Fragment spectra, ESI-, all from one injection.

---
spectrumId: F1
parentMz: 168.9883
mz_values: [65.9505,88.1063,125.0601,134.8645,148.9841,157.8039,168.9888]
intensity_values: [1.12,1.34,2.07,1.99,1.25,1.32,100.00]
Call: Likely inorganic or metal-containing ion. Estimated probability 0.65. tR 7.2 min. Collision energy 30.

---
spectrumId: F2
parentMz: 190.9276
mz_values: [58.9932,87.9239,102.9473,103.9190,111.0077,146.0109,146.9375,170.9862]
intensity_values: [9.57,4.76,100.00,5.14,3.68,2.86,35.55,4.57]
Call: Likely inorganic or metal-containing ion. Estimated probability 0.80. tR 7.4 min. Collision energy 30.

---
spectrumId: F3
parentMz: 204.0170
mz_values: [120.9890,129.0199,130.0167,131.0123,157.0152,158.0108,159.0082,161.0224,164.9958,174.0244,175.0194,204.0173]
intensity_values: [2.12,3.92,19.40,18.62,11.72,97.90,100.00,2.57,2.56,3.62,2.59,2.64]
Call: Precursor loses CH2O2 to 158.0108, C2H2O3 to 130.0167. tR 7.1 min. Collision energy 30.

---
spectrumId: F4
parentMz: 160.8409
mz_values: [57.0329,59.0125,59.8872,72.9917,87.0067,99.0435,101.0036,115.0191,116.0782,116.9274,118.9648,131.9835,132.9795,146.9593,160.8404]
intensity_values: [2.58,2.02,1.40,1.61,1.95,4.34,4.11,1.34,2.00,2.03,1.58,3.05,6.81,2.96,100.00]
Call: Likely inorganic or metal-containing ion. A better scan would help confirm this. Estimated probability 0.78. tR 7.3 min. Collision energy 30.

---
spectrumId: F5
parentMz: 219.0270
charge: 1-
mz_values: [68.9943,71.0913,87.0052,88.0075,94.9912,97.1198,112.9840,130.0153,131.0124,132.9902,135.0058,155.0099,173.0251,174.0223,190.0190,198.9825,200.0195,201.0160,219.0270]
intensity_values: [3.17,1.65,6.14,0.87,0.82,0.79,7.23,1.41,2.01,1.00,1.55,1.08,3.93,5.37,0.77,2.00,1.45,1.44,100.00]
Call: Precursor loses H2O to 201.0160, CH2O2 + H2O to 155.0099. tR 7.0 min. Collision energy 30.

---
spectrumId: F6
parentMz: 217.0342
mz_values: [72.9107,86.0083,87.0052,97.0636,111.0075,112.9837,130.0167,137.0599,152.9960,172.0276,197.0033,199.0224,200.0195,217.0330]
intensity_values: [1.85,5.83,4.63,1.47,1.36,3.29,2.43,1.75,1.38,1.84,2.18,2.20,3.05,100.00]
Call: Precursor loses H2O to 199.0224. tR 7.2 min. Collision energy 30.

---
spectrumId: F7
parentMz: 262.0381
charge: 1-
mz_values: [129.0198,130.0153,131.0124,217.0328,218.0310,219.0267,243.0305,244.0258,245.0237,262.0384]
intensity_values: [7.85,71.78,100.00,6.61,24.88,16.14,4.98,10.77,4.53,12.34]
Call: Likely metal adduct ion. Estimated probability 0.60. tR 7.0 min. Collision energy 30.

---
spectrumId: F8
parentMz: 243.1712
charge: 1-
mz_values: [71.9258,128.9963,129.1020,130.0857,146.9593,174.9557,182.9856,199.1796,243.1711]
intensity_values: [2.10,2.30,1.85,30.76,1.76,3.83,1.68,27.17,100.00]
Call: Precursor loses CO2 to 199.1796. Formula candidates: C12H23N2O3- (33% of fragment height). tR 6.7 min. Collision energy 30.

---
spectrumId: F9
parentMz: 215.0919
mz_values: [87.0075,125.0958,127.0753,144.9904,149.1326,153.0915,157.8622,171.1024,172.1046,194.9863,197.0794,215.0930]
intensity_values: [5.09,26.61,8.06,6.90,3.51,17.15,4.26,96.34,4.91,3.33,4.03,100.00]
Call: Not annotated. tR 6.9 min. Collision energy 30.

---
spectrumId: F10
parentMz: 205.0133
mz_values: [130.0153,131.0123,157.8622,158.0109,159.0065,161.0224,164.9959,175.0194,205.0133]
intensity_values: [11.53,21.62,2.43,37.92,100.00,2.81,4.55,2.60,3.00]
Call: Precursor loses CH2O2 to 159.0065, C2H2O3 to 131.0123. Formula candidates: C5H6ClN4O3- (57% of fragment height). tR 7.0 min. Collision energy 30.

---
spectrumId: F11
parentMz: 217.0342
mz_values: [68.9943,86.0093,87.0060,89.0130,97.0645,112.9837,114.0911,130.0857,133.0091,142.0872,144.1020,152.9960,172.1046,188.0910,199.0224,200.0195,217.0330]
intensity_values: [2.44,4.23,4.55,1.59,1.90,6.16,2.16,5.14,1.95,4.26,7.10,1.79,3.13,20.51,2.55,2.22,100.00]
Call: Precursor loses H2O to 199.0224. tR 6.7 min. Collision energy 30.

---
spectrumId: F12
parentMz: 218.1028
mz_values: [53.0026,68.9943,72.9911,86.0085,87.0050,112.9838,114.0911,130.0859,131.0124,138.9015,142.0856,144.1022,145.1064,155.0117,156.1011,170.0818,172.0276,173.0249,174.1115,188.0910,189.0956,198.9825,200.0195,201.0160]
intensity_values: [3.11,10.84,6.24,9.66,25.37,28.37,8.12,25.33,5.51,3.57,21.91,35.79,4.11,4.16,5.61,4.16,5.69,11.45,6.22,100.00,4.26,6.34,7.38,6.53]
ann: [null,null,null,null,null,null,"C6H12NO-","C6H12NO2- (loss of C3H4O3)",null,null,"C7H12NO2- (loss of C2H4O3)","C7H14NO2- (loss of C2H2O3)",null,null,"C8H14NO2- (loss of CH2O3)","C8H12NO3- (loss of CH4O2)",null,null,"C8H16NO3- (loss of CO2)","C8H14NO4- (loss of CH2O)",null,null,null,null]
Call: C9H16NO5-; most likely C9H17NO5 as [M-H]-. No structure assigned. Estimated probability 0.86. tR 6.7 min. Collision energy 30.

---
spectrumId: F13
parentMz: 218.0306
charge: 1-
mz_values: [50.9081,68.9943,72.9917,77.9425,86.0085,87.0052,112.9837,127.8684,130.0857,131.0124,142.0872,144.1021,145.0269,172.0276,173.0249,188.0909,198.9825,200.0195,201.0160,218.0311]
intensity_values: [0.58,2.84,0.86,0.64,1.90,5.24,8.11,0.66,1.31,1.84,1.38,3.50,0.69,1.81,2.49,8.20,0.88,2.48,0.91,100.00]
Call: Precursor loses H2O to 200.0195. tR 6.9 min. Collision energy 30.

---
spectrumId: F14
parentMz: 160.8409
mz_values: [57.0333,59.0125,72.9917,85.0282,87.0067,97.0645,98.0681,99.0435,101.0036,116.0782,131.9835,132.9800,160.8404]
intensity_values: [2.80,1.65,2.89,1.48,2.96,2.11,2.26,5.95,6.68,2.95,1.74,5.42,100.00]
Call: Likely inorganic or metal-containing ion. A better scan would help confirm this. Estimated probability 0.78. tR 6.8 min. Collision energy 30.

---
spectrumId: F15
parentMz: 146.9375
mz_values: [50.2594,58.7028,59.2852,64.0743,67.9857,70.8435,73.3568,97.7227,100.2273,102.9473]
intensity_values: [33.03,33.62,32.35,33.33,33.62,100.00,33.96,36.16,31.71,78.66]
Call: Likely inorganic or metal-containing ion. A better scan would help confirm this. Estimated probability 0.78. tR 7.1 min. Collision energy 30.

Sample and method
Source: Homo sapiens
Instrument: Agilent 6545 QTOF
Run details: strain: MDA-MB-231; extract: 80% methanol; material: breast cancer cells; genotype: control (empty vector); chromatography: Reversed phase; Agilent InfityLab Poroshell 120 SB-C18 (100 x 2.1mm, 2.7um)
Title: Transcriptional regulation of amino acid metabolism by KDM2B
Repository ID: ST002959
